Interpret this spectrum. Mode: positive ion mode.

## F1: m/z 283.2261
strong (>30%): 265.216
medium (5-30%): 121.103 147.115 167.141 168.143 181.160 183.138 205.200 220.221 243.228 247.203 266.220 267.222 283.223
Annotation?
Likely formula C17H30O3 ([M+H]+, ion C17H31O3+). Estimated probability 0.72. It comes off at 5.9 min.
Peak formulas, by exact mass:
- m/z 181.160 C12H21O+
- m/z 183.138 C11H19O2+
- m/z 265.216 C17H29O2+
Structure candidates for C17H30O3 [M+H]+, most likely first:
- 6% Simplexolide E, CCCCC(C)CC(=CC1(CC)OC(=O)CC1O)CC
- 94% other

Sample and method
Source: Homo sapiens
Instrument: maXis
Preparation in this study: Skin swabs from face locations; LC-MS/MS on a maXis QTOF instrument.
Treatment: Colgate facial cleanser
Time: day 1, 8 hours after first use
Material: facial skin swab
Data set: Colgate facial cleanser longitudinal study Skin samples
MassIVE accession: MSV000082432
